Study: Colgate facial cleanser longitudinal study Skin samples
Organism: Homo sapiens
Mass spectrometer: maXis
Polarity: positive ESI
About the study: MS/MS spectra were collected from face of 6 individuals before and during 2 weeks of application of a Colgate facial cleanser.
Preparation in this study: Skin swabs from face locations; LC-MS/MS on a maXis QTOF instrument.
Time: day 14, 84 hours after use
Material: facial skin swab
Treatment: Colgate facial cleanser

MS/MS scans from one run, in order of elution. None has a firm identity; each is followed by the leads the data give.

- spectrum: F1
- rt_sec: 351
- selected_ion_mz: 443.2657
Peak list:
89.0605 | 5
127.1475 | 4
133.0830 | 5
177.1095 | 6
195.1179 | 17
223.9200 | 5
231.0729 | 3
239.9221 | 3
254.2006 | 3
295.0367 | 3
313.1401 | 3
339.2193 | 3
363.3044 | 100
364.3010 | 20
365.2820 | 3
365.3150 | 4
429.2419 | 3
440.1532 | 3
Best ion formula, uncertain: C20H43O8S+. This scan alone may not settle the call. Much of the strong signal is not assigned to this ion.

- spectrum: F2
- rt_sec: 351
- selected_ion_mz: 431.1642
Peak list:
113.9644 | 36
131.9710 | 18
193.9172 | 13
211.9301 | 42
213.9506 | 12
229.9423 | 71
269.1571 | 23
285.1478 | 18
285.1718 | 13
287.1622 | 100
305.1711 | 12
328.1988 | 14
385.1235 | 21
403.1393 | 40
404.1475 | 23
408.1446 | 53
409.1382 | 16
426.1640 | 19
Mass differences fit C2H6O to 385.1235. No confident formula. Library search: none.

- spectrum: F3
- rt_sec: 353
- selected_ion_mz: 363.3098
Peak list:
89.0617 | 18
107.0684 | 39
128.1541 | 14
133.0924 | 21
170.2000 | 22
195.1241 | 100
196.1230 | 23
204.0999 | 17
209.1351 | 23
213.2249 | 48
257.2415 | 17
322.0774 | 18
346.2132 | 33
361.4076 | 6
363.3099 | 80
Best ion formula, uncertain: C20H43O5+. This scan alone may not settle the call. Much of the strong signal is not assigned to this ion.

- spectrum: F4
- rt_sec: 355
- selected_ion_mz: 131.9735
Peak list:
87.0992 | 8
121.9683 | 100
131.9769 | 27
Probably not a sample metabolite as such: iron adduct ion, FeC2H6NO2+. This scan alone may not settle the call.

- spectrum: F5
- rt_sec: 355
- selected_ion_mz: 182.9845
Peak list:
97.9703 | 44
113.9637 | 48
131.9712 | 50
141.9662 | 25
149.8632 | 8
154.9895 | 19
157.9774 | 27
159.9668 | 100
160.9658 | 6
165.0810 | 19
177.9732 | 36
Reads as inorganic or metal-containing ion.

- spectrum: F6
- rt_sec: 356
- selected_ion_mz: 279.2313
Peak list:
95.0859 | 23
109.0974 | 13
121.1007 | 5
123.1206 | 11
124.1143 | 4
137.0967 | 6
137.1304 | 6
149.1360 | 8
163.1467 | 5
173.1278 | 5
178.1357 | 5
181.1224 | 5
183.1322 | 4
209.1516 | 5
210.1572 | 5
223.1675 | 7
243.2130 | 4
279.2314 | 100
Ion formula C18H31O2+; adduct and structure open.

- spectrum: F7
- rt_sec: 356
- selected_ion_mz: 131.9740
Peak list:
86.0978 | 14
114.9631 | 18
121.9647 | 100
Reads as inorganic or metal-containing ion.

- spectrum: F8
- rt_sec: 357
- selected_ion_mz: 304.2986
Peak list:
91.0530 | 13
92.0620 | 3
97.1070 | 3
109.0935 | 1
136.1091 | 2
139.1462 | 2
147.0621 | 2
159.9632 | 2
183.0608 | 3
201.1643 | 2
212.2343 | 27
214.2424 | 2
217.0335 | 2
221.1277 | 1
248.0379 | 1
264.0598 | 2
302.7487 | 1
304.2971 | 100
Ion formula C21H38N+; adduct and structure open. This scan alone may not settle the call.

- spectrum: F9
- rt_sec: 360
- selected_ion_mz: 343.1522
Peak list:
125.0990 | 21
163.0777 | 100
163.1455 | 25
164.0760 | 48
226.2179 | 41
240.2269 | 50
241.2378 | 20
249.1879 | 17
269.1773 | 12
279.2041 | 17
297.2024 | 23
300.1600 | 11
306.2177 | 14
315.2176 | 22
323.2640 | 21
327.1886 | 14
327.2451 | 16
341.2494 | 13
Ion formula C20H23O5+; adduct and structure open. This scan alone may not settle the call. Much of the strong signal is not assigned to this ion.

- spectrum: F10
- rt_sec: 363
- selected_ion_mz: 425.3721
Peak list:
100.0786 | 2
125.0312 | 3
125.0835 | 2
177.1609 | 2
182.1164 | 2
307.2637 | 4
308.2744 | 3
322.3097 | 100 "C21H40NO+"
323.3165 | 14
324.3210 | 3
329.2724 | 2
361.1743 | 2
379.1800 | 10
380.1862 | 2
381.1608 | 4
384.1739 | 3
397.1858 | 2
425.3747 | 26 "C25H49N2O3+ precursor"
[M+H]+ of C25H48N2O3; a weak lead is CCCCCCCCC=CCCCCCCCC(=O)NCCC[N+](C)(C)CC(=O)[O-] or something close to it.
Candidates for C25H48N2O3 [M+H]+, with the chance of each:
- CCCCCCCCC=CCCCCCCCC(=O)NCCC[N+](C)(C)CC(=O)[O-] (0.66)
- none of these (0.34)

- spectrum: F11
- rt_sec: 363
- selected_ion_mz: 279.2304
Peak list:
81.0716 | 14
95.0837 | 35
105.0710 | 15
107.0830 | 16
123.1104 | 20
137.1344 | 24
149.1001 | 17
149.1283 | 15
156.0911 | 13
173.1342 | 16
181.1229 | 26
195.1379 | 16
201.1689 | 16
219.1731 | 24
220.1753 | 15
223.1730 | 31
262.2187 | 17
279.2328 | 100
Best ion formula, uncertain: C18H31O2+. Much of the strong signal is not assigned to this ion.

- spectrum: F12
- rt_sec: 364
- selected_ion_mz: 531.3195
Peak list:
89.0599 | 14 "C4H9O2+"
91.0637 | 5
131.0674 | 4
133.0841 | 22
151.0976 | 4
177.1113 | 7 "C8H17O4+"
217.0081 | 5
221.1073 | 4
257.0617 | 6
257.2432 | 7
258.2489 | 7
265.1574 | 4 "C19H21O+"
283.1710 | 13
284.1877 | 4
301.2759 | 4
451.3620 | 100 "C24H51O7+"
452.3625 | 29
453.3702 | 13
Best ion formula, uncertain: C24H51O10S+. This scan alone may not settle the call.
Candidates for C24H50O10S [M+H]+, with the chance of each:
- CCCCCCCCCCCCOCCOCCOCCOCCOCCOCCOS(=O)(=O)O (0.24)
- none of these (0.76)

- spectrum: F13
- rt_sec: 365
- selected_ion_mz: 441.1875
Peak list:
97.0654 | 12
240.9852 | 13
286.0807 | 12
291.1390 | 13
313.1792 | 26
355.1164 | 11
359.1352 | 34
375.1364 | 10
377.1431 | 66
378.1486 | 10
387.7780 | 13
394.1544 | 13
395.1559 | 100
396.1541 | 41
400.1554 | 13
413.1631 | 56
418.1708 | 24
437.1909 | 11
Low-mass fragments fit 97.0654 C6H9O+. No confident formula. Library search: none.

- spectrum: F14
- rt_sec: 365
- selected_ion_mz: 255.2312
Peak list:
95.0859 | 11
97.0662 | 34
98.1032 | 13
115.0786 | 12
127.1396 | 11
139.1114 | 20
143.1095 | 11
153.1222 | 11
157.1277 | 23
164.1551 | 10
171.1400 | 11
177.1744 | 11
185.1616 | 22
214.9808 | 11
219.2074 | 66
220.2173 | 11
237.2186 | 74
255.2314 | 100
C16H31O2+; most likely C16H30O2 as [M+H]+. No structure assigned.

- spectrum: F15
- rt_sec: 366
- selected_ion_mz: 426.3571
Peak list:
85.0281 | 5 "C4H5O2+"
91.0537 | 6 "C7H7+"
105.0682 | 6
153.0898 | 4
175.0853 | 4
239.1525 | 5
249.0366 | 5
307.2611 | 28 "C20H35O2+"
308.2682 | 15
315.1742 | 5
322.3084 | 100 "C21H40NO+"
323.3057 | 21
324.3127 | 7
338.1821 | 5
361.1763 | 6
379.1839 | 15
424.3347 | 15
426.3607 | 45 "C25H48NO4+ precursor"
Best ion formula, uncertain: C25H48NO4+. This scan alone may not settle the call.

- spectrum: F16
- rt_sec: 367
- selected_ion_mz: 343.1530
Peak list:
105.0334 | 17 "C7H5O+"
163.0760 | 100 "C10H11O2+"
164.0794 | 15
240.2321 | 4
296.2957 | 15
297.2989 | 2
341.3511 | 11
[M+H]+ of C20H22O5; probably Di(propylene glycol) dibenzoate, CC(COCC(C)OC(=O)c1ccccc1)OC(=O)c1ccccc1 or a near isomer. This scan alone may not settle the call.
Candidates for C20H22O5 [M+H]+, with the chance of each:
- Di(propylene glycol) dibenzoate, CC(COCC(C)OC(=O)c1ccccc1)OC(=O)c1ccccc1 (0.47)
- 2-(2-benzoyloxypropoxy)propyl benzoate, CC(COC(=O)c1ccccc1)OCC(C)OC(=O)c1ccccc1 (0.07)
- 3-(3-benzoyloxypropoxy)propyl benzoate, O=C(OCCCOCCCOC(=O)c1ccccc1)c1ccccc1 (0.05)
- none of these (0.41)

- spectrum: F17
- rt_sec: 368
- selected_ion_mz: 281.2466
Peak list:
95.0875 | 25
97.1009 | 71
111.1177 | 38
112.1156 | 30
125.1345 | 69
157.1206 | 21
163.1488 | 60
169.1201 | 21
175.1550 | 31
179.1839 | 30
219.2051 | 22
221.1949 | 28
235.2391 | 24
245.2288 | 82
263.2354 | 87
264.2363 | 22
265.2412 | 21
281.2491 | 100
Ion formula C18H33O2+; adduct and structure open.

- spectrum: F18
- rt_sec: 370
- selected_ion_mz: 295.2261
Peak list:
95.0405 | 3
97.0620 | 4
99.1147 | 3
109.1002 | 4
113.0999 | 3
151.1125 | 9 "C10H15O+"
152.1089 | 5
159.1174 | 4 "C12H15+"
161.0937 | 3
177.1357 | 7
179.1004 | 4
179.1420 | 4
180.1127 | 4
204.1436 | 3
231.2160 | 11
277.2177 | 100 "C18H29O2+"
278.2192 | 17
279.2279 | 11
C18H31O3+; most likely C18H30O3 as [M+H]+. No structure assigned.

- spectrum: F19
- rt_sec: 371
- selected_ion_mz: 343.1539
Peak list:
105.0336 | 11 "C7H5O+"
163.0754 | 100 "C10H11O2+"
164.0786 | 12
341.3554 | 7
Tentatively Di(propylene glycol) dibenzoate, CC(COCC(C)OC(=O)c1ccccc1)OC(=O)c1ccccc1 (C20H22O5, [M+H]+).
Candidates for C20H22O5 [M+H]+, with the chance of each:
- Di(propylene glycol) dibenzoate, CC(COCC(C)OC(=O)c1ccccc1)OC(=O)c1ccccc1 (0.61)
- 2-(2-benzoyloxypropoxy)propyl benzoate, CC(COC(=O)c1ccccc1)OCC(C)OC(=O)c1ccccc1 (0.11)
- 3-(3-benzoyloxypropoxy)propyl benzoate, O=C(OCCCOCCCOC(=O)c1ccccc1)c1ccccc1 (0.10)
- 2-(1-benzoyloxypropan-2-yloxy)propyl benzoate, CC(COC(=O)c1ccccc1)OC(C)COC(=O)c1ccccc1 (0.09)
- none of these (0.09)

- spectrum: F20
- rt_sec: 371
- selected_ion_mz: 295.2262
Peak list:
91.0509 | 8
127.1125 | 12 "C8H15O+"
151.1167 | 8
161.1289 | 10
171.0977 | 8
189.1103 | 21
223.1609 | 11
231.2020 | 9
237.0903 | 8
238.2279 | 14
249.1532 | 7
249.2254 | 10
250.2252 | 8
255.2474 | 8
277.2152 | 100 "C18H29O2+"
278.2189 | 58
293.1776 | 13
295.2284 | 30 "C18H31O3+ precursor"
Ion formula C18H31O3+; adduct and structure open.

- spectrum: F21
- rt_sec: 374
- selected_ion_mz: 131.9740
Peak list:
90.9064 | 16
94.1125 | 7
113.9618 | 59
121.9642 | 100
Reads as inorganic or metal-containing ion.

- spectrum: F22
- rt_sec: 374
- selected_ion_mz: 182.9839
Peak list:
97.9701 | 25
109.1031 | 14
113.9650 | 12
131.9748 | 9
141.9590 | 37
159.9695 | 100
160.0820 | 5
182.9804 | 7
Reads as inorganic or metal-containing ion.

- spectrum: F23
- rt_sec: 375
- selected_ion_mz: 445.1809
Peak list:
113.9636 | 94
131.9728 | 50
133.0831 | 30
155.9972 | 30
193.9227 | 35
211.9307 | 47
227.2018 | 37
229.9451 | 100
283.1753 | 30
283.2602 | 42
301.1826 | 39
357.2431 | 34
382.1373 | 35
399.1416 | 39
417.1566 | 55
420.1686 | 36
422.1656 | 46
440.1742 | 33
Mass differences fit C2H6O to 399.1416. No confident formula. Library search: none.

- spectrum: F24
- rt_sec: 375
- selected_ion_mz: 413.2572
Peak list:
89.0599 | 11 "C4H9O2+"
107.0687 | 3
111.1204 | 3
119.0795 | 3
133.0864 | 4 "C6H13O3+"
151.0953 | 37 "C6H15O4+"
155.0094 | 3
183.0579 | 3
183.2089 | 8
205.0156 | 3
227.1938 | 3
231.0638 | 3
234.1920 | 3
271.2303 | 5
295.2515 | 4
333.2995 | 100 "C19H41O4+"
334.3033 | 15
393.1757 | 3
C19H41O7S+; most likely C19H40O7S as [M+H]+. No structure assigned. This scan alone may not settle the call.
Candidates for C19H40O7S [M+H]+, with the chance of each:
- 2-[2-(2-tridecoxyethoxy)ethoxy]ethyl hydrogen sulfate, CCCCCCCCCCCCCOCCOCCOCCOS(=O)(=O)O (0.27)
- none of these (0.73)

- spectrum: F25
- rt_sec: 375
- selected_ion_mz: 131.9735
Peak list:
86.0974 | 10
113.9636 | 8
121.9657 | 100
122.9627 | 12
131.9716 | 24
Reads as inorganic or metal-containing ion.
